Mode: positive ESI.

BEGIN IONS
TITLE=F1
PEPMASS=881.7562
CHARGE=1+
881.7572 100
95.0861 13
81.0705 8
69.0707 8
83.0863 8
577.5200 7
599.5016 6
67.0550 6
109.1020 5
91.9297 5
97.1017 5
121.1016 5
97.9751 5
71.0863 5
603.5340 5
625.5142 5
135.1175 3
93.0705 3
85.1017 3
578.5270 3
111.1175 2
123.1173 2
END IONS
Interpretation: Assigned ions: 95.0861 C7H11+, 83.0863 C6H11+, 81.0705 C6H9+, 69.0707 C5H9+. Ion C55H102NaO6+, likely [M+Na]+ of C55H102O6; structure open. Class: Glycerolipids. Confidence 0.88. RT 1007 s.

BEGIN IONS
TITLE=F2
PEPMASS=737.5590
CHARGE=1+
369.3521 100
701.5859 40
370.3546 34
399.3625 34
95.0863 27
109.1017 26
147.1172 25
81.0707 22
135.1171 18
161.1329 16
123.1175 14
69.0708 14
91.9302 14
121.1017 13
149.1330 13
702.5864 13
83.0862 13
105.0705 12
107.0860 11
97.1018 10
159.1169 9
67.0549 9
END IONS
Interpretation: Tentative composition C49H78KO2+. This ion alone may not settle the call. Confidence 0.54. RT 1005 s.

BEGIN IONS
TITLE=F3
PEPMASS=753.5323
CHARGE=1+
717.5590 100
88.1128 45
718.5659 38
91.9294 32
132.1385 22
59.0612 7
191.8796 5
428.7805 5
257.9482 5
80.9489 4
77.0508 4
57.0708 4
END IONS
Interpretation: Losses from the precursor: HCl to 717.5590. Low-mass fragments fit 132.1385 C7H18NO+, 88.1128 C5H14N+, 59.0612 C2H7N2+. RT 1004 s.

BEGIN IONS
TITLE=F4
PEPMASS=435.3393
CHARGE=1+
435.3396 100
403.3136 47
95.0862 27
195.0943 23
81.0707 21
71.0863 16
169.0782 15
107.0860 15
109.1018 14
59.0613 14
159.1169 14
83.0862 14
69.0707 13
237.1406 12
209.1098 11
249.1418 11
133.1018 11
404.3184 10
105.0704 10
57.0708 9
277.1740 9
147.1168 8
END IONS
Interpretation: Losses from the precursor: CH4O to 403.3136. Low-mass fragments fit 159.1169 C12H15+, 109.1018 C8H13+, 107.0860 C8H11+, 95.0862 C7H11+, 83.0862 C6H11+, 81.0707 C6H9+, 71.0863 C5H11+, 59.0613 C2H7N2+. Ranked ion formulas (unconfirmed): C27H48O2P+ (91% of fragment height). RT 1002 s.

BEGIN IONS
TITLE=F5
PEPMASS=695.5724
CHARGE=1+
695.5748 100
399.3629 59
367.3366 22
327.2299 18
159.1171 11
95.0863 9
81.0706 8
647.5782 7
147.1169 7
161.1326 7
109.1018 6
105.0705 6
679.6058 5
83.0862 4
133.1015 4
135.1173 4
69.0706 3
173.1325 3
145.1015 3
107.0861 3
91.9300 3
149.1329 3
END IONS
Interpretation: Peaks explained: 327.2299 C20H32NaO2+, 159.1171 C12H15+. A weak lead: CE 20:4, C47H76O2, [M+Na]+. Confidence 0.63. RT 1003 s.

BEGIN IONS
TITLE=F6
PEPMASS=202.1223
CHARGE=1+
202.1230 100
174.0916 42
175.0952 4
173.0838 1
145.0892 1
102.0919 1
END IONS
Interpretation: Losses from the precursor: C2H4 to 174.0916. Tentatively 6-ethoxy-2,4-dimethylquinoline, CCOc1ccc2nc(C)cc(C)c2c1 (C13H15NO, [M+H]+). Confidence 0.66. RT 1004 s.
Structure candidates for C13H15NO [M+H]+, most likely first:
6-ethoxy-2,4-dimethylquinoline, CCOc1ccc2nc(C)cc(C)c2c1 (0.66)
none of these (0.34)

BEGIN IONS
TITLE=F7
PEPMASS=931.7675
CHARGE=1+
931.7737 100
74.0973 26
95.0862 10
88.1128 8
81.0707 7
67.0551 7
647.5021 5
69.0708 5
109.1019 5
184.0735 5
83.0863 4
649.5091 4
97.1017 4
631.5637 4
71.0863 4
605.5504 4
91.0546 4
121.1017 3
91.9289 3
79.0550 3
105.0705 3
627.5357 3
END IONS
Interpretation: Peaks explained: 95.0862 C7H11+, 81.0707 C6H9+. Tentative composition C59H104NaO6+. Confidence 0.81. RT 1004 s.

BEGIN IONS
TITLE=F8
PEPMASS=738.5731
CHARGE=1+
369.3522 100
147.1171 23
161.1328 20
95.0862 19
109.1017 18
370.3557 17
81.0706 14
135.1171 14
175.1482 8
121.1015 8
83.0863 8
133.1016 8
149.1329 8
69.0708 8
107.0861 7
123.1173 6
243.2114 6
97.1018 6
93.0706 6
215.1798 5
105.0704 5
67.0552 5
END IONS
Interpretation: Low-mass fragments fit 161.1328 C12H17+, 147.1171 C11H15+, 135.1171 C10H15+, 121.1015 C9H13+, 109.1017 C8H13+, 95.0862 C7H11+, 83.0863 C6H11+, 81.0706 C6H9+. RT 1008 s.

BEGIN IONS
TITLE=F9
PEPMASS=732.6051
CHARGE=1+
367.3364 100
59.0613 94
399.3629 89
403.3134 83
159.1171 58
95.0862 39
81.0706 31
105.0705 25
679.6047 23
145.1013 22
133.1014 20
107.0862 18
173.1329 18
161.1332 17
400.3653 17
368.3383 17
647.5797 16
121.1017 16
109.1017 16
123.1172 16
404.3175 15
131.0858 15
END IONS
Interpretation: Low-mass fragments fit 159.1171 C12H15+, 145.1013 C11H13+, 133.1014 C10H13+, 107.0862 C8H11+, 105.0705 C8H9+, 95.0862 C7H11+, 81.0706 C6H9+, 59.0613 C2H7N2+. RT 1007 s.

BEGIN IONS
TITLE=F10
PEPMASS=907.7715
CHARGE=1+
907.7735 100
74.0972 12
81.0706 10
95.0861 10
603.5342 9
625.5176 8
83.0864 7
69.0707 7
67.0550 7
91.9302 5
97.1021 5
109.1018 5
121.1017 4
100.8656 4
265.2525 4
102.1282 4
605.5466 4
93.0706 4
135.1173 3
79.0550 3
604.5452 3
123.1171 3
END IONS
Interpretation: The ion is C57H104NaO6+. Class: Glycerolipids. Confidence 0.98. RT 1007 s.

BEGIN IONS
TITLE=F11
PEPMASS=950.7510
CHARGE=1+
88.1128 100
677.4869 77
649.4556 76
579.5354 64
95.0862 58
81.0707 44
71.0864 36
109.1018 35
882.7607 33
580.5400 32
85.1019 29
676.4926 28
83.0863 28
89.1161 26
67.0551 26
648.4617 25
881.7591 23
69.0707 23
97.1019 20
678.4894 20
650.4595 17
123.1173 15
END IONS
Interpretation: Low-mass fragments fit 109.1018 C8H13+, 95.0862 C7H11+, 88.1128 C5H14N+, 85.1019 C6H13+, 83.0863 C6H11+, 81.0707 C6H9+, 71.0864 C5H11+, 67.0551 C5H7+. RT 1005 s.

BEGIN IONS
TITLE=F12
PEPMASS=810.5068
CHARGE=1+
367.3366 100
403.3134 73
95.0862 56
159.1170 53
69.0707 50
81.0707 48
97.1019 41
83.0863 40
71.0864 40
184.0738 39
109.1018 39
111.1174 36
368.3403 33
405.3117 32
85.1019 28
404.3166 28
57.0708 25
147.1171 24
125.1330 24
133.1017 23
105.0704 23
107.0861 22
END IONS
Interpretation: Low-mass fragments fit 159.1170 C12H15+, 109.1018 C8H13+, 97.1019 C7H13+, 95.0862 C7H11+, 83.0863 C6H11+, 81.0707 C6H9+, 71.0864 C5H11+, 69.0707 C5H9+. RT 1008 s.

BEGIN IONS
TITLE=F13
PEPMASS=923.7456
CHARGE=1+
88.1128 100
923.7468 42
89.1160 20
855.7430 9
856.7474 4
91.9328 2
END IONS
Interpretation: The ion is C57H104KO6+. This ion alone may not settle the call. Some main peaks are unassigned, so the spectrum may be mixed. RT 1006 s.

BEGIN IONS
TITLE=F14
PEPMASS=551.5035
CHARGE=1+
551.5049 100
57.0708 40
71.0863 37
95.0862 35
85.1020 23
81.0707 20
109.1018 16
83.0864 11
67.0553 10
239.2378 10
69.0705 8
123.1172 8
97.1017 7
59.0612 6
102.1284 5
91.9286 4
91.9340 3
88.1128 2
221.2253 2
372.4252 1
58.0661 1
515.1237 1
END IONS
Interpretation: Fragments: 71.0863 C5H11+, 57.0708 C4H9+. Tentative composition C35H67O4+. RT 1009 s.

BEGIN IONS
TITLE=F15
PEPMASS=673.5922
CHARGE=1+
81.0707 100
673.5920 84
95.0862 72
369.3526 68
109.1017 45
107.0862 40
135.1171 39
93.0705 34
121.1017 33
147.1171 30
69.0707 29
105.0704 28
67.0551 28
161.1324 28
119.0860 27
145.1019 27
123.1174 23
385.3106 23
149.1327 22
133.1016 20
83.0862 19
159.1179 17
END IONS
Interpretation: Main product ions: 369.3526 C27H45+, 109.1017 C8H13+, 95.0862 C7H11+, 81.0707 C6H9+. Likely the lipid CE 20:4 (C47H76O2, [M+H]+). Confidence 0.84. RT 1006 s.

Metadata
Organism: Homo sapiens
Mass spectrometer: Q-Exactive
Preparation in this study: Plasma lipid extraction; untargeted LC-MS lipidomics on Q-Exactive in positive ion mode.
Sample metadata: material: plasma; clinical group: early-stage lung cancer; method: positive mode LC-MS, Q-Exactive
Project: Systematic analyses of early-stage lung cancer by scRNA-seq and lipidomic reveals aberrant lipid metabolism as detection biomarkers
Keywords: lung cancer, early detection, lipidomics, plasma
